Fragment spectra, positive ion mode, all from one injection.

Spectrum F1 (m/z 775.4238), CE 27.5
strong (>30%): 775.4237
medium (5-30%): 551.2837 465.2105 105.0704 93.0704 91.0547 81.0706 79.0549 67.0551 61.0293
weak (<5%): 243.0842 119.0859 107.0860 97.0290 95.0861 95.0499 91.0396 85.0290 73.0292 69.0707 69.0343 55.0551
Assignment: By mass alone: 119.0859 C9H11+, 107.0860 C8H11+, 105.0704 C8H9+, 97.0290 C5H5O2+, 95.0861 C7H11+, 93.0704 C7H9+, 91.0547 C7H7+.

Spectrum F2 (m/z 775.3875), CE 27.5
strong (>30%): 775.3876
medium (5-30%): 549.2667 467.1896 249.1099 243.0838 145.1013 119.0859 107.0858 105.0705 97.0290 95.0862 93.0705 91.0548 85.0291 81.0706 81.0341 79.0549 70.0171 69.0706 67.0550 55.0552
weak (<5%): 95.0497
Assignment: By mass alone: 145.1013 C11H13+, 119.0859 C9H11+, 107.0858 C8H11+, 105.0705 C8H9+, 97.0290 C5H5O2+, 95.0497 C6H7O+, 91.0548 C7H7+.

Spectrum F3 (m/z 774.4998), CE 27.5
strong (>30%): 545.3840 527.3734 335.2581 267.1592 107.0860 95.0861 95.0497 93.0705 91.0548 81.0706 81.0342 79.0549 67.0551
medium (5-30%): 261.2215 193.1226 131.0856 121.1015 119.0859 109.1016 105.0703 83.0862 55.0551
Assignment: By mass alone: 131.0856 C10H11+, 121.1015 C9H13+, 119.0859 C9H11+, 109.1016 C8H13+, 107.0860 C8H11+, 105.0703 C8H9+, 95.0861 C7H11+, 95.0497 C6H7O+, 93.0705 C7H9+, 91.0548 C7H7+.

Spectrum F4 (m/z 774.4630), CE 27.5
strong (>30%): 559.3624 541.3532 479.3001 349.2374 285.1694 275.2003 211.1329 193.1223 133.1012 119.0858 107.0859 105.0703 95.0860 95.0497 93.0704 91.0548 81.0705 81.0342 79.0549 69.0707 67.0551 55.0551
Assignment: Likely formula C39H64O14 ([M+NH4]+, ion C39H68NO14+). Estimated probability 0.81.
Peak formulas, by exact mass: 55.0551 = C4H7+; 67.0551 = C5H7+; 69.0707 = C5H9+; 79.0549 = C6H7+; 81.0342 = C5H5O+; 81.0705 = C6H9+; 91.0548 = C7H7+; 93.0704 = C7H9+; 95.0497 = C6H7O+; 95.0860 = C7H11+; 105.0703 = C8H9+; 107.0859 = C8H11+; 119.0858 = C9H11+; 133.1012 = C10H13+; 193.1223 = C12H17O2+; 211.1329 = C12H19O3+; 275.2003 = C18H27O2+; 285.1694 = C15H25O5+; 349.2374 = C21H33O4+; 479.3001 = C27H43O7+

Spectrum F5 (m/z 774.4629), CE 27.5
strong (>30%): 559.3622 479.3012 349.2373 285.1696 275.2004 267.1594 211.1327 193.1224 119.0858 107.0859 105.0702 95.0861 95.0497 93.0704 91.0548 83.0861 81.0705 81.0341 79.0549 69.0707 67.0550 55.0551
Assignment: Likely formula C39H64O14 ([M+NH4]+, ion C39H68NO14+). Estimated probability 0.81.
Peak formulas, by exact mass: 55.0551 = C4H7+; 67.0550 = C5H7+; 69.0707 = C5H9+; 79.0549 = C6H7+; 81.0341 = C5H5O+; 81.0705 = C6H9+; 83.0861 = C6H11+; 91.0548 = C7H7+; 93.0704 = C7H9+; 95.0497 = C6H7O+; 95.0861 = C7H11+; 105.0702 = C8H9+; 107.0859 = C8H11+; 119.0858 = C9H11+; 193.1224 = C12H17O2+; 211.1327 = C12H19O3+; 267.1594 = C15H23O4+; 275.2004 = C18H27O2+; 285.1696 = C15H25O5+; 349.2373 = C21H33O4+; 479.3012 = C27H43O7+

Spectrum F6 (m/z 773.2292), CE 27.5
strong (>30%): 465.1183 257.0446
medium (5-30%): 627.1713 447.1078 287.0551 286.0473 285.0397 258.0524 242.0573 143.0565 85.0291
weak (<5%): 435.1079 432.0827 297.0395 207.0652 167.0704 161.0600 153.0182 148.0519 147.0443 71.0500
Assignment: Tentative composition C37H41O18+. Estimated probability 0.80.
Peak formulas, by exact mass: 71.0500 = C4H7O+; 85.0291 = C4H5O2+; 257.0446 = C14H9O5+; 285.0397 = C15H9O6+; 286.0473 = C15H10O6+•; 287.0551 = C15H11O6+; 435.1079 = C24H19O8+; 447.1078 = C25H19O8+; 465.1183 = C25H21O9+; 627.1713 = C31H31O14+ loss of C6H10O4

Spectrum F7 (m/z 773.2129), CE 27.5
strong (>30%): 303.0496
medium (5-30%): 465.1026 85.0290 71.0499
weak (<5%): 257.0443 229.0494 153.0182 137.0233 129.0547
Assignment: Likely formula C33H40O21 ([M+H]+, ion C33H41O21+). Class: Flavonoids. Estimated probability 1.00.
Candidates for C33H40O21 [M+H]+, with the chance of each: 0.08 CC1OC(OC2C(Oc3c(-c4ccc(O)c(O)c4)oc4cc(OC5OC(CO)C(O)C(O)C5O)cc(O)c4c3=O)OC(CO)C(O)C2O)C(O)C(O)C1O; 0.04 CC1OC(OCC2OC(Oc3c(-c4ccc(O)cc4)oc4cc(O)c(OC5OC(CO)C(O)C(O)C5O)c(O)c4c3=O)C(O)C(O)C2O)C(O)C(O)C1O; 0.03 CC1OC(OCC2OC(Oc3cc(O)c4c(=O)c(OC5OC(CO)C(O)C(O)C5O)c(-c5ccc(O)c(O)c5)oc4c3)C(O)C(O)C2O)C(O)C(O)C1O; 0.85 not listed
Peak formulas, by exact mass: 71.0499 = C4H7O+; 85.0290 = C4H5O2+; 303.0496 = C15H11O7+; 465.1026 = C21H21O12+

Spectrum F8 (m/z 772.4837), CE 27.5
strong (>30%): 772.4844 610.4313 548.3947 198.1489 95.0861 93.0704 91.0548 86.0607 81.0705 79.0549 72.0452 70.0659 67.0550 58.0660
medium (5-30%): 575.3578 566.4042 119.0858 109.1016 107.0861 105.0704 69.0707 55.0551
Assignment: Neutral losses: C6H10O5 to 610.4313. By mass alone: 119.0858 C9H11+, 109.1016 C8H13+, 107.0861 C8H11+, 105.0704 C8H9+, 95.0861 C7H11+, 93.0704 C7H9+, 91.0548 C7H7+.

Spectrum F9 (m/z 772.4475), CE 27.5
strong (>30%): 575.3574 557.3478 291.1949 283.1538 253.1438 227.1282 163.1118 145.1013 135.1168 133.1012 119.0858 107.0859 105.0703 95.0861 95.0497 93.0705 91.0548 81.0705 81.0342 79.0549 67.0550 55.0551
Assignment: Tentative composition C39H66NO14+. Estimated probability 0.82.
Peak formulas, by exact mass: 55.0551 = C4H7+; 67.0550 = C5H7+; 79.0549 = C6H7+; 81.0342 = C5H5O+; 81.0705 = C6H9+; 91.0548 = C7H7+; 93.0705 = C7H9+; 95.0497 = C6H7O+; 95.0861 = C7H11+; 105.0703 = C8H9+; 107.0859 = C8H11+; 119.0858 = C9H11+; 133.1012 = C10H13+; 135.1168 = C10H15+; 145.1013 = C11H13+; 163.1118 = C11H15O+; 227.1282 = C12H19O4+; 253.1438 = C14H21O4+; 283.1538 = C15H23O5+; 291.1949 = C18H27O3+; 575.3574 = C33H51O8+ loss of C6H15NO6

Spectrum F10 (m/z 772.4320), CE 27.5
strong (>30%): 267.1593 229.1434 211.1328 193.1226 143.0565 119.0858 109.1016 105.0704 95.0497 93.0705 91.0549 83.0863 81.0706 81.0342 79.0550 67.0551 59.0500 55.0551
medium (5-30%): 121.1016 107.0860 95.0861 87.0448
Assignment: By mass alone: 121.1016 C9H13+, 119.0858 C9H11+, 109.1016 C8H13+, 107.0860 C8H11+, 105.0704 C8H9+, 95.0861 C7H11+, 95.0497 C6H7O+.

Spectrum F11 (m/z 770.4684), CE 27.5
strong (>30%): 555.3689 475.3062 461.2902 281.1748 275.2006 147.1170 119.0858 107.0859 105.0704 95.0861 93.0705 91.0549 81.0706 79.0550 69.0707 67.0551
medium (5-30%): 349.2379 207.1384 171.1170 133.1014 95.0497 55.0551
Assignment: By mass alone: 171.1170 C13H15+, 147.1170 C11H15+, 133.1014 C10H13+, 119.0858 C9H11+, 107.0859 C8H11+, 105.0704 C8H9+, 95.0861 C7H11+, 95.0497 C6H7O+, 93.0705 C7H9+.

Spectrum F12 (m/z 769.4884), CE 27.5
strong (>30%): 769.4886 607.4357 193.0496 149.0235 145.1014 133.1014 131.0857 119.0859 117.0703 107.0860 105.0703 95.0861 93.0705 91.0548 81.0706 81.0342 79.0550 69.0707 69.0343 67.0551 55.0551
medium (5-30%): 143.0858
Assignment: Neutral losses: C6H10O5 to 607.4357. By mass alone: 145.1014 C11H13+, 143.0858 C11H11+, 133.1014 C10H13+, 131.0857 C10H11+, 119.0859 C9H11+, 117.0703 C9H9+, 107.0860 C8H11+, 105.0703 C8H9+, 95.0861 C7H11+, 93.0705 C7H9+.

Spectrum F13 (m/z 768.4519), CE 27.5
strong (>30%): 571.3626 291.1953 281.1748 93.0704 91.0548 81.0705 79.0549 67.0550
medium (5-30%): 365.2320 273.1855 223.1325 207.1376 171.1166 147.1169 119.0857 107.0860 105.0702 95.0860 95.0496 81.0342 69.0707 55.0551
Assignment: Likely formula C40H62O13 ([M+NH4]+, ion C40H66NO13+). Estimated probability 0.77.
Peak formulas, by exact mass: 55.0551 = C4H7+; 67.0550 = C5H7+; 69.0707 = C5H9+; 79.0549 = C6H7+; 81.0342 = C5H5O+; 81.0705 = C6H9+; 91.0548 = C7H7+; 93.0704 = C7H9+; 95.0496 = C6H7O+; 95.0860 = C7H11+; 105.0702 = C8H9+; 107.0860 = C8H11+; 119.0857 = C9H11+; 147.1169 = C11H15+; 171.1166 = C13H15+; 207.1376 = C13H19O2+; 223.1325 = C13H19O3+; 273.1855 = C18H25O2+; 281.1748 = C16H25O4+; 291.1953 = C18H27O3+; 365.2320 = C21H33O5+; 571.3626 = C34H51O7+ loss of C6H15NO6

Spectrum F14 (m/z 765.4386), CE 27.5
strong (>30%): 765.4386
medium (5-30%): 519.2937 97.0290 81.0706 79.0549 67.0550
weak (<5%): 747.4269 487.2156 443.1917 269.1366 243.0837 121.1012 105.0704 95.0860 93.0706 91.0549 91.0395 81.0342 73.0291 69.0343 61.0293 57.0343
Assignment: Likely formula C39H66O13 ([M+Na]+, ion C39H66NaO13+). Estimated probability 0.81.
Peak formulas, by exact mass: 57.0343 = C3H5O+; 61.0293 = C2H5O2+; 67.0550 = C5H7+; 69.0343 = C4H5O+; 73.0291 = C3H5O2+; 79.0549 = C6H7+; 81.0342 = C5H5O+; 81.0706 = C6H9+; 91.0395 = C3H7O3+; 91.0549 = C7H7+; 93.0706 = C7H9+; 95.0860 = C7H11+; 97.0290 = C5H5O2+; 105.0704 = C8H9+; 121.1012 = C9H13+; 243.0837 = C9H16NaO6+; 269.1366 = C12H22NaO5+; 443.1917 = C21H31O10+; 487.2156 = C21H36NaO11+; 519.2937 = C27H44NaO8+; 765.4386 = C39H66NaO13+ (precursor)

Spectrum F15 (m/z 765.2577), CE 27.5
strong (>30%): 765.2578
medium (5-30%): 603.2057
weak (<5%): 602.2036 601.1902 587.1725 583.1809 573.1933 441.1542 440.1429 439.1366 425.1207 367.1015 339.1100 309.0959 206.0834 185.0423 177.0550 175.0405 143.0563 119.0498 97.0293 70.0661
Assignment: [M+Na]+ of C34H46O18; probably Eleutheroside E, COc1cc(C2OCC3C(c4cc(OC)c(OC5OC(CO)C(O)C(O)C5O)c(OC)c4)OCC23)cc(OC)c1OC1OC(CO)C(O)C(O)C1O or a near isomer. Estimated probability 0.80.
Candidates for C34H46O18 [M+Na]+, with the chance of each: 0.80 Eleutheroside E, COc1cc(C2OCC3C(c4cc(OC)c(OC5OC(CO)C(O)C(O)C5O)c(OC)c4)OCC23)cc(OC)c1OC1OC(CO)C(O)C(O)C1O; 0.20 not listed
Peak formulas, by exact mass: 97.0293 = C5H5O2+; 119.0498 = C8H7O+; 177.0550 = C10H9O3+; 185.0423 = C6H10NaO5+; 367.1015 = C17H19O9+; 425.1207 = C21H22NaO8+; 439.1366 = C22H24NaO8+; 441.1542 = C24H25O8+; 573.1933 = C27H34NaO12+ loss of C7H12O6; 583.1809 = C28H32NaO12+ loss of C6H14O6; 587.1725 = C27H32NaO13+ loss of C7H14O5; 601.1902 = C28H34NaO13+ loss of C6H12O5; 603.2057 = C28H36NaO13+ loss of C6H10O5; 765.2578 = C34H46NaO18+ (precursor)

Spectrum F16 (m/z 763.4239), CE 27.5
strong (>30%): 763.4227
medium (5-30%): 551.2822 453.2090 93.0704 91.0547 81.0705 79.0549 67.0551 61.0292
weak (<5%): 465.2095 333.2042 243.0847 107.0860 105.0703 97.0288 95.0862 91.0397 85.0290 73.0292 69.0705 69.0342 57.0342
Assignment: By mass alone: 107.0860 C8H11+, 105.0703 C8H9+, 97.0288 C5H5O2+, 93.0704 C7H9+, 91.0547 C7H7+.

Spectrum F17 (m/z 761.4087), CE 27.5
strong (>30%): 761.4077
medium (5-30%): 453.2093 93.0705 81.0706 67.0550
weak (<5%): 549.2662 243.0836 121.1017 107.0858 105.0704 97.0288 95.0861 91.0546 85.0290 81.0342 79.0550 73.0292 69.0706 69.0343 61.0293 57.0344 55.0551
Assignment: Likely formula C39H62O13 ([M+Na]+, ion C39H62NaO13+). Estimated probability 0.77.
Peak formulas, by exact mass: 55.0551 = C4H7+; 57.0344 = C3H5O+; 61.0293 = C2H5O2+; 67.0550 = C5H7+; 69.0343 = C4H5O+; 69.0706 = C5H9+; 73.0292 = C3H5O2+; 79.0550 = C6H7+; 81.0342 = C5H5O+; 81.0706 = C6H9+; 85.0290 = C4H5O2+; 91.0546 = C7H7+; 93.0705 = C7H9+; 95.0861 = C7H11+; 97.0288 = C5H5O2+; 105.0704 = C8H9+; 107.0858 = C8H11+; 121.1017 = C9H13+; 243.0836 = C9H16NaO6+; 453.2093 = C21H34NaO9+; 549.2662 = C27H42NaO10+; 761.4077 = C39H62NaO13+ (precursor)

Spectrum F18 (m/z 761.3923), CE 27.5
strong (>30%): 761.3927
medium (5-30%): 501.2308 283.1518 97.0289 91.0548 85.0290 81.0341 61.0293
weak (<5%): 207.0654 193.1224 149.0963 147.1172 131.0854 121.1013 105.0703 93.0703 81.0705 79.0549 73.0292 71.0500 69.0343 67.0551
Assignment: Likely formula C35H62O16 ([M+Na]+, ion C35H62NaO16+). Estimated probability 0.75.
Peak formulas, by exact mass: 61.0293 = C2H5O2+; 67.0551 = C5H7+; 69.0343 = C4H5O+; 71.0500 = C4H7O+; 73.0292 = C3H5O2+; 79.0549 = C6H7+; 81.0341 = C5H5O+; 81.0705 = C6H9+; 85.0290 = C4H5O2+; 91.0548 = C7H7+; 93.0703 = C7H9+; 97.0289 = C5H5O2+; 105.0703 = C8H9+; 121.1013 = C9H13+; 131.0854 = C10H11+; 147.1172 = C11H15+; 149.0963 = C10H13O+; 193.1224 = C12H17O2+; 207.0654 = C11H11O4+; 283.1518 = C13H24NaO5+; 501.2308 = C22H38NaO11+; 761.3927 = C35H62NaO16+ (precursor)

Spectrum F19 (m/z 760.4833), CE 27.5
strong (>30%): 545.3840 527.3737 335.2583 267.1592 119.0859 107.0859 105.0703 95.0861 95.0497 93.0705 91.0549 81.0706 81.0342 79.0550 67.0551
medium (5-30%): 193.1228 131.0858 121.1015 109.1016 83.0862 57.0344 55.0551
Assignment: By mass alone: 131.0858 C10H11+, 121.1015 C9H13+, 119.0859 C9H11+, 109.1016 C8H13+, 107.0859 C8H11+, 105.0703 C8H9+, 95.0861 C7H11+, 95.0497 C6H7O+, 93.0705 C7H9+.

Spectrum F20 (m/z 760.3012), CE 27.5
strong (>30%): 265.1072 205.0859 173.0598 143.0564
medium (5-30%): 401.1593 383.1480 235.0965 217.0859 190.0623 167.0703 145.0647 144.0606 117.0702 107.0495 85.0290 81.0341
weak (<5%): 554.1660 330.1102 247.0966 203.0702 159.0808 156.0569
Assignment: [M+NH4]+ of C34H46O18; probably Eleutheroside E, COc1cc(C2OCC3C(c4cc(OC)c(OC5OC(CO)C(O)C(O)C5O)c(OC)c4)OCC23)cc(OC)c1OC1OC(CO)C(O)C(O)C1O or a near isomer. Estimated probability 0.74.
Candidates for C34H46O18 [M+NH4]+, with the chance of each: 0.74 Eleutheroside E, COc1cc(C2OCC3C(c4cc(OC)c(OC5OC(CO)C(O)C(O)C5O)c(OC)c4)OCC23)cc(OC)c1OC1OC(CO)C(O)C(O)C1O; 0.26 not listed
Peak formulas, by exact mass: 81.0341 = C5H5O+; 85.0290 = C4H5O2+; 107.0495 = C7H7O+; 117.0702 = C9H9+; 145.0647 = C10H9O+; 159.0808 = C11H11O+; 167.0703 = C9H11O3+; 173.0598 = C11H9O2+; 190.0623 = C11H10O3+•; 203.0702 = C12H11O3+; 205.0859 = C12H13O3+; 217.0859 = C13H13O3+; 235.0965 = C13H15O4+; 247.0966 = C14H15O4+; 265.1072 = C14H17O5+; 383.1480 = C22H23O6+; 401.1593 = C22H25O7+

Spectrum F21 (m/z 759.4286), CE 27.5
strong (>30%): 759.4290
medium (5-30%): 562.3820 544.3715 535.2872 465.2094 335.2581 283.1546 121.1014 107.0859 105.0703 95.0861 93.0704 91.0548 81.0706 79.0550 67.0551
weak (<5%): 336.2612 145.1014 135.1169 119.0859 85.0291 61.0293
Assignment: Likely formula C40H64O12 ([M+Na]+, ion C40H64NaO12+). Estimated probability 0.73.
Candidates for C40H64O12 [M+Na]+, with the chance of each: 0.10 Nonactin, CC1CC2CCC(O2)C(C)C(=O)OC(C)CC2CCC(O2)C(C)C(=O)OC(C)CC2CCC(O2)C(C)C(=O)OC(C)CC2CCC(O2)C(C)C(=O)O1; 0.90 not listed
Peak formulas, by exact mass: 61.0293 = C2H5O2+; 67.0551 = C5H7+; 79.0550 = C6H7+; 81.0706 = C6H9+; 85.0291 = C4H5O2+; 91.0548 = C7H7+; 93.0704 = C7H9+; 95.0861 = C7H11+; 105.0703 = C8H9+; 107.0859 = C8H11+; 119.0859 = C9H11+; 121.1014 = C9H13+; 135.1169 = C10H15+; 145.1014 = C11H13+; 283.1546 = C15H23O5+; 335.2581 = C21H35O3+; 465.2094 = C22H34NaO9+; 535.2872 = C27H44NaO9+; 759.4290 = C40H64NaO12+ (precursor)

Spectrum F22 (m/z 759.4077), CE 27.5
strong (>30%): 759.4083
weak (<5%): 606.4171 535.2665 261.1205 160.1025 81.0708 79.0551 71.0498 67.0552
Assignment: Tentative composition C38H64O13P+. Estimated probability 0.61.
Peak formulas, by exact mass: 67.0552 = C5H7+; 71.0498 = C4H7O+; 79.0551 = C6H7+; 81.0708 = C6H9+; 535.2665 = C25H44O10P+; 759.4083 = C38H64O13P+ (precursor)

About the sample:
Source given for the study: Wisteria sinensis
MS platform: Q Exactive
Data set: Reference metabolome of Wisteria sinensis, several tissues, redundant spectra removed
